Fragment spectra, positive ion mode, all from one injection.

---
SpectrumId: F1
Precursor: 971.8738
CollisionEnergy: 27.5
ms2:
- [57.0703, 4, "C4H9+"]
- [67.0544, 7, "C5H7+"]
- [71.0856, 5, "C5H11+"]
- [79.0543, 5, "C6H7+"]
- [81.0699, 8, "C6H9+"]
- [83.0854, 4]
- [88.1121, 100, "C5H14N+"]
- [89.1153, 21]
- [91.0542, 6, "C7H7+"]
- [93.0699, 5, "C7H9+"]
- [95.0854, 8, "C7H11+"]
- [105.0699, 6, "C8H9+"]
- [107.0854, 4]
- [109.1011, 4]
- [117.0697, 4]
- [119.0853, 7, "C9H11+"]
- [121.1012, 5, "C9H13+"]
- [131.0854, 5, "C10H11+"]
- [133.1011, 6, "C10H13+"]
- [145.1007, 4]
- [203.1791, 5, "C15H23+"]
- [341.3046, 5, "C21H41O3+"]
Call: Ion formula probably C61H115N2O6+. This ion alone may not settle the call. Observed at 24.0 min.

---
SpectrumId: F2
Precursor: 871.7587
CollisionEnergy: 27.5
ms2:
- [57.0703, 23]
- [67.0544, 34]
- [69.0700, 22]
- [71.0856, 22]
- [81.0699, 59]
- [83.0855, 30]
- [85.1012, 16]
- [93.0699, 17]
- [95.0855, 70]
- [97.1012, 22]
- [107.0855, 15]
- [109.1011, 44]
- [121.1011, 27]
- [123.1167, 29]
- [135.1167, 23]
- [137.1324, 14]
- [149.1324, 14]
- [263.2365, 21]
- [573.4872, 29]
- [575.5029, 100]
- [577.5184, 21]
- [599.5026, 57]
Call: Ion formula probably C55H100NO6+. Observed at 24.1 min.

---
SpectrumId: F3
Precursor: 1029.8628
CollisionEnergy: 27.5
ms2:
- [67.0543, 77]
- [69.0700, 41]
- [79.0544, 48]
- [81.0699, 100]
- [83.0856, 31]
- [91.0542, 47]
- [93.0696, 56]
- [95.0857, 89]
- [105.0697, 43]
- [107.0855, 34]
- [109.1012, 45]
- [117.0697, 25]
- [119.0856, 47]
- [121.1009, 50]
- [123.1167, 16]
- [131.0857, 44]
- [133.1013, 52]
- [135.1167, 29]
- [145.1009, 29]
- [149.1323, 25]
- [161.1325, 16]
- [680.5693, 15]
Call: Ion formula probably C67H114NO6+. Observed at 24.3 min.

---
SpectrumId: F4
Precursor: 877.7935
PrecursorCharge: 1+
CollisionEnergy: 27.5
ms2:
- [57.0703, 38, "C4H9+"]
- [67.0545, 48, "C5H7+"]
- [69.0699, 40, "C5H9+"]
- [71.0856, 32, "C5H11+"]
- [81.0699, 80, "C6H9+"]
- [83.0855, 56, "C6H11+"]
- [85.1012, 28, "C6H13+"]
- [95.0855, 95, "C7H11+"]
- [96.0888, 31]
- [97.1012, 32, "C7H13+"]
- [109.1011, 63, "C8H13+"]
- [121.1010, 31, "C9H13+"]
- [123.1166, 34, "C9H15+"]
- [135.1168, 29, "C10H15+"]
- [576.5060, 54]
- [577.5097, 100]
- [578.5166, 96]
- [579.5251, 73]
- [580.5278, 52, "C36H70NO4+"]
- [602.5213, 32]
- [603.5255, 71]
- [604.5292, 55, "C38H70NO4+"]
Call: Composition C54H105N2O6+; not identified further. This ion alone may not settle the call. Observed at 24.2 min.

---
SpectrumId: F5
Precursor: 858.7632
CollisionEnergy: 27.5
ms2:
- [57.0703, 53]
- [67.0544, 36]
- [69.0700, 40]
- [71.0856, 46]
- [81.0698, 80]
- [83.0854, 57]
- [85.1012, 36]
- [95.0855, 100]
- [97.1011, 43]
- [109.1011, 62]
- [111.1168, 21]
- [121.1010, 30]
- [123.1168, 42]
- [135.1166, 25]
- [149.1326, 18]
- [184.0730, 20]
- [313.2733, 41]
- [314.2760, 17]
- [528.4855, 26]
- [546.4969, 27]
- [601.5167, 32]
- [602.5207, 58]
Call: Ion formula probably C55H101O6+. Observed at 24.2 min.

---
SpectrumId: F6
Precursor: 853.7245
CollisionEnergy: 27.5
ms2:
- [57.0703, 28, "C4H9+"]
- [67.0544, 16, "C5H7+"]
- [71.0856, 26, "C5H11+"]
- [74.0964, 30]
- [81.0699, 27, "C6H9+"]
- [83.0855, 26, "C6H11+"]
- [85.1010, 15, "C6H13+"]
- [95.0854, 35, "C7H11+"]
- [97.1012, 16, "C7H13+"]
- [109.1010, 23, "C8H13+"]
- [123.1168, 15, "C9H15+"]
- [549.4834, 12, "C33H66NaO4+"]
- [551.4977, 22]
- [553.5029, 16]
- [571.4708, 12]
- [575.5021, 32]
- [577.5115, 21]
- [578.5117, 24]
- [579.5150, 24]
- [580.5200, 13, "C38H69NaO2+•"]
- [597.4842, 40, "C37H66NaO4+"]
- [853.7238, 100, "C53H98NaO6+ precursor"]
Call: Ion C53H98NaO6+, likely [M+Na]+ of C53H98O6; structure open. Likely class: Glycerolipids. Observed at 24.2 min.

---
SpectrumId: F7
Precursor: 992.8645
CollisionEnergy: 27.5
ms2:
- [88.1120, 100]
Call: Ion formula probably C64H114NO6+. Observed at 24.0 min.

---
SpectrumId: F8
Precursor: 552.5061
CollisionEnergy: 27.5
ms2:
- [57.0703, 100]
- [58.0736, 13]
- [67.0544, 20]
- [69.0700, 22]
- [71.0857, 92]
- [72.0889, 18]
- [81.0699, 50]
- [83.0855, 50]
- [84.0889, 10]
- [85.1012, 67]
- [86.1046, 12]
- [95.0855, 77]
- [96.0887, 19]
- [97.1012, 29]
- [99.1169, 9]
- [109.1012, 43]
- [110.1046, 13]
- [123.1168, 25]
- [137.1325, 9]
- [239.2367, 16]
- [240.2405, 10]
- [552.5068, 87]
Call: Ion formula probably C35H67O4+. Observed at 24.3 min.

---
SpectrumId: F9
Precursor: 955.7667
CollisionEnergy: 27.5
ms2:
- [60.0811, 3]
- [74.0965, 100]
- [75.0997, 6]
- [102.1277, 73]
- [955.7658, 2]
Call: Ion formula probably C61H104NaO6+. This ion alone may not settle the call. Much of the strong signal is not assigned to this ion. The spectrum may be mixed. Observed at 24.0 min.

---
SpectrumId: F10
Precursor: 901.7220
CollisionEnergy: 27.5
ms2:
- [57.0703, 20, "C4H9+"]
- [67.0545, 67, "C5H7+"]
- [69.0700, 44, "C5H9+"]
- [81.0699, 100, "C6H9+"]
- [82.0732, 27]
- [83.0855, 42, "C6H11+"]
- [93.0699, 29, "C7H9+"]
- [95.0855, 99, "C7H11+"]
- [96.0888, 28]
- [97.1012, 35, "C7H13+"]
- [107.0854, 24, "C8H11+"]
- [109.1012, 55, "C8H13+"]
- [110.1045, 20]
- [121.1011, 41, "C9H13+"]
- [123.1167, 40, "C9H15+"]
- [135.1168, 37, "C10H15+"]
- [149.1324, 19, "C11H17+"]
- [600.5048, 32]
- [601.5110, 70]
- [602.5183, 76]
- [603.5252, 87]
- [604.5296, 52]
Call: Ion formula probably C57H98NaO6+. The spectrum may be mixed. Observed at 24.0 min.

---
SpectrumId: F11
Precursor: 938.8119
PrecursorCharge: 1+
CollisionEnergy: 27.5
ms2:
- [57.0702, 28, "C4H9+"]
- [67.0544, 51, "C5H7+"]
- [69.0700, 38, "C5H9+"]
- [71.0855, 22, "C5H11+"]
- [79.0542, 23, "C6H7+"]
- [81.0699, 94, "C6H9+"]
- [83.0855, 50, "C6H11+"]
- [93.0698, 37, "C7H9+"]
- [95.0855, 100, "C7H11+"]
- [97.1012, 35, "C7H13+"]
- [105.0698, 23, "C8H9+"]
- [107.0855, 32, "C8H11+"]
- [109.1011, 55, "C8H13+"]
- [111.1170, 20, "C8H15+"]
- [119.0853, 25, "C9H11+"]
- [121.1011, 52, "C9H13+"]
- [123.1166, 38, "C9H15+"]
- [133.1013, 25, "C10H13+"]
- [135.1167, 40, "C10H15+"]
- [589.5198, 22, "C38H69O4+"]
- [639.5345, 31, "C40H72NaO4+"]
- [641.5493, 29]
Call: Ion formula probably C58H109NNaO6+. This ion alone may not settle the call. Observed at 24.2 min.

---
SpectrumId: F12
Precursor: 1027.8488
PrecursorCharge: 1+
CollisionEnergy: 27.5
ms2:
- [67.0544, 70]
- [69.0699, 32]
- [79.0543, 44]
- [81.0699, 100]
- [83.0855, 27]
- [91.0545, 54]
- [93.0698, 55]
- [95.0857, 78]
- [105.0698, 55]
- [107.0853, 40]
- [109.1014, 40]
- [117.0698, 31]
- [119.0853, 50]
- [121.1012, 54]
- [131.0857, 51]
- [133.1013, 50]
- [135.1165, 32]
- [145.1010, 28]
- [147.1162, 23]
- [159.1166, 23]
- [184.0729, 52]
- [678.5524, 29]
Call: Small ions: 159.1166 C12H15+, 147.1162 C11H15+, 145.1010 C11H13+, 135.1165 C10H15+, 133.1013 C10H13+, 131.0857 C10H11+, 121.1012 C9H13+, 119.0853 C9H11+, 117.0698 C9H9+, 109.1014 C8H13+, 107.0853 C8H11+, 105.0698 C8H9+, 95.0857 C7H11+, 93.0698 C7H9+, 91.0545 C7H7+, 83.0855 C6H11+, 81.0699 C6H9+, 79.0543 C6H7+, 69.0699 C5H9+, 67.0544 C5H7+. Possible markers: 91.0545 (benzyl or tropylium). No confident formula. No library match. Observed at 24.0 min.

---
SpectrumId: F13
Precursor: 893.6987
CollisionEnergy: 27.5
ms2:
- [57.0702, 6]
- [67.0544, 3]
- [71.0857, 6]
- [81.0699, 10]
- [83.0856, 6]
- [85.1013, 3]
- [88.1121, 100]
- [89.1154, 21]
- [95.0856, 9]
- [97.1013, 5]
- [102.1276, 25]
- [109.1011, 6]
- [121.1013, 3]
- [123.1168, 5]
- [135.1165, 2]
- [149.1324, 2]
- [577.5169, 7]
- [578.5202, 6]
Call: Ion formula probably C55H98KO6+. This ion alone may not settle the call. Much of the strong signal is not assigned to this ion. Observed at 24.0 min.

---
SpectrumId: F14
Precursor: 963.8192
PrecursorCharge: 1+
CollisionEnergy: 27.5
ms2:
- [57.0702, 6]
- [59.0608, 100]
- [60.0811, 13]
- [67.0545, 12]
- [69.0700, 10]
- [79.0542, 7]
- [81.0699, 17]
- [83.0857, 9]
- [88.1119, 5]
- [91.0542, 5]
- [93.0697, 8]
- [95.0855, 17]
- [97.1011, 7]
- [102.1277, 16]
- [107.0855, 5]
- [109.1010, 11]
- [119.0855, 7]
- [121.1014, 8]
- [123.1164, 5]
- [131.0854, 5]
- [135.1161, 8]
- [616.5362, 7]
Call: Small ions: 135.1161 C10H15+, 121.1014 C9H13+, 119.0855 C9H11+, 109.1010 C8H13+, 107.0855 C8H11+, 102.1277 C6H16N+, 97.1011 C7H13+, 95.0855 C7H11+, 93.0697 C7H9+, 91.0542 C7H7+, 88.1119 C5H14N+, 83.0857 C6H11+, 81.0699 C6H9+, 79.0542 C6H7+, 69.0700 C5H9+, 67.0545 C5H7+, 60.0811 C3H10N+, 59.0608 C2H7N2+, 57.0702 C4H9+. No confident formula. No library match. Observed at 24.0 min.

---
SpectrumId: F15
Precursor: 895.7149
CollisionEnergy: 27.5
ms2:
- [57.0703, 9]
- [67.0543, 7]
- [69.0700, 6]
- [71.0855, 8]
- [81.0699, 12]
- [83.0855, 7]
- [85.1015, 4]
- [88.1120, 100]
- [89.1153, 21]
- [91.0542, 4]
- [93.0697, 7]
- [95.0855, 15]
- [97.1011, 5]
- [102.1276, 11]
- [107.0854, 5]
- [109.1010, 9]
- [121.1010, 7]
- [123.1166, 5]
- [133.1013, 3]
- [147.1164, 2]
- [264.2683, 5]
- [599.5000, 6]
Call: Ion formula probably C55H100KO6+. This ion alone may not settle the call. Much of the strong signal is not assigned to this ion. Observed at 24.2 min.

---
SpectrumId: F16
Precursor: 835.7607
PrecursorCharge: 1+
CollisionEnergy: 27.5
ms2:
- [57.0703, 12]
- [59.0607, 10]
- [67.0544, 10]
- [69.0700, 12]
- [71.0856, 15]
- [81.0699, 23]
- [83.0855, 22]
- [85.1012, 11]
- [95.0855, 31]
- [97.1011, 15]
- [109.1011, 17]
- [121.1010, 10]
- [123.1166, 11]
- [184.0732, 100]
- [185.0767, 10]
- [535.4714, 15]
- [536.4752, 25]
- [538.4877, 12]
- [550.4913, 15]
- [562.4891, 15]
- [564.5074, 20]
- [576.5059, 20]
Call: Small ions: 123.1166 C9H15+, 121.1010 C9H13+, 109.1011 C8H13+, 97.1011 C7H13+, 95.0855 C7H11+, 85.1012 C6H13+, 83.0855 C6H11+, 81.0699 C6H9+, 71.0856 C5H11+, 69.0700 C5H9+, 67.0544 C5H7+, 59.0607 C2H7N2+, 57.0703 C4H9+. No confident formula. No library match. Observed at 24.0 min.

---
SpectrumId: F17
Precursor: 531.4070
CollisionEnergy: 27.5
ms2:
- [55.0183, 3]
- [57.0702, 25, "C4H9+"]
- [69.0699, 4]
- [71.0856, 21, "C5H11+"]
- [73.0285, 22, "C3H5O2+"]
- [77.0057, 3]
- [83.0855, 4]
- [85.1012, 18, "C6H13+"]
- [97.1011, 9, "C7H13+"]
- [99.1168, 4]
- [105.0005, 100, "C3H5O2S+"]
- [111.1167, 5, "C8H15+"]
- [113.1323, 2]
- [123.0110, 12, "C3H7O3S+"]
- [271.3126, 2]
- [345.2099, 3]
Call: [M+H]+ of C30H58O5S; probably CCCCCCCCCCCCOC(=O)CCSCCC(=O)OCCCCCCC(O)CCCCC or a near isomer. Likely class: Carboxylic acids and derivatives. Observed at 24.0 min.
Candidates for C30H58O5S [M+H]+, with the chance of each: Didodecyl 3,3'-sulphinylbispropionate, CCCCCCCCCCCCOC(=O)CC[S+]([O-])CCC(=O)OCCCCCCCCCCCC: 0.30 | CCCCCCCCCCCCOC(=O)CCSCCC(=O)OCCCCCCC(O)CCCCC: 0.05 | CCCCCCCCCCCCOC(=O)CCSCC(O)C(=O)OCCCCCCCCCCCC: 0.04 | CC(C)CCCCCCCCCOC(=O)CC[S+]([O-])CCC(=O)OCCCCCCCCCC(C)C (in silico): 0.03 | CCCCCCCCCCCCOC(=O)CCSCCC(=O)OCCCCCCCCCCCCO (in silico): 0.03 | other: 0.55

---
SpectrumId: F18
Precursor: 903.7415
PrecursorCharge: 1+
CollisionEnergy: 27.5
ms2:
- [60.0812, 8]
- [67.0544, 18, "C5H7+"]
- [69.0700, 11, "C5H9+"]
- [74.0965, 100]
- [81.0699, 35, "C6H9+"]
- [83.0856, 16, "C6H11+"]
- [95.0856, 34, "C7H11+"]
- [97.1012, 13, "C7H13+"]
- [102.1277, 35]
- [109.1012, 16, "C8H13+"]
- [121.1011, 13, "C9H13+"]
- [123.1168, 12, "C9H15+"]
- [135.1170, 10, "C10H15+"]
- [599.5027, 15]
- [601.5171, 36]
- [602.5173, 14]
- [603.5247, 16]
- [604.5260, 14]
- [621.4847, 32]
- [623.4999, 41, "C39H68NaO4+"]
- [625.5136, 10, "C39H70NaO4+"]
- [903.7405, 96, "C57H100NaO6+ precursor"]
Call: Ion formula probably C57H100NaO6+. Observed at 24.0 min.

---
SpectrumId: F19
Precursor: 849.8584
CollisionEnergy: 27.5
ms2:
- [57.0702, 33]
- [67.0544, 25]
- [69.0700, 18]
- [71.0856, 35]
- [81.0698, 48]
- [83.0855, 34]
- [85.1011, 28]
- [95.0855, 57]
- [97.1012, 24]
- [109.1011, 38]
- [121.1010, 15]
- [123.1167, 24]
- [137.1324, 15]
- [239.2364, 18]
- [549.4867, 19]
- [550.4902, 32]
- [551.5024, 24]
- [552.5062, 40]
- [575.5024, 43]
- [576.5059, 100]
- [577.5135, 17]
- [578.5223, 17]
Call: Small ions: 137.1324 C10H17+, 123.1167 C9H15+, 121.1010 C9H13+, 109.1011 C8H13+, 97.1012 C7H13+, 95.0855 C7H11+, 85.1011 C6H13+, 83.0855 C6H11+, 81.0698 C6H9+, 71.0856 C5H11+, 69.0700 C5H9+, 67.0544 C5H7+, 57.0702 C4H9+. No confident formula. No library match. The spectrum may be mixed. Observed at 24.2 min.

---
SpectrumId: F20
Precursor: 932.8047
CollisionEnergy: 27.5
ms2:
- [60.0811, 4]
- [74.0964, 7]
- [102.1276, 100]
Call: Ion formula probably C61H106NO5+. A better scan would help confirm this. The spectrum may be mixed. Observed at 24.2 min.

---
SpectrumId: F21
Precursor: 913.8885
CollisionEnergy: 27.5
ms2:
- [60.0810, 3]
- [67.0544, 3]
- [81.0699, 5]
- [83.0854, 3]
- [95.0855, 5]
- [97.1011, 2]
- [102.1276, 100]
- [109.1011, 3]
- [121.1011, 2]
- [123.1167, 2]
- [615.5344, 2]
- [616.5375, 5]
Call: Small ions: 102.1276 C6H16N+, 95.0855 C7H11+. No confident formula. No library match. The spectrum may be mixed. Observed at 24.2 min.

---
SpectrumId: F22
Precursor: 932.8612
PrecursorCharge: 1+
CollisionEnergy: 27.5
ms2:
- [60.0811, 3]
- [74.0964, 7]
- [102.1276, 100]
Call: Small ions: 102.1276 C6H16N+, 74.0964 C4H12N+. No confident formula. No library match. Observed at 24.2 min.

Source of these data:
Mass spectrometer: Thermo Q Exactive Orbitrap
Method: positive mode
Run type: pooled QC
This injection: material: Heart; treatment: High Fat Diet; genotype: WT
Dataset: Effect of high fat diet on heart lipidome in CHCHD10 mutant mice
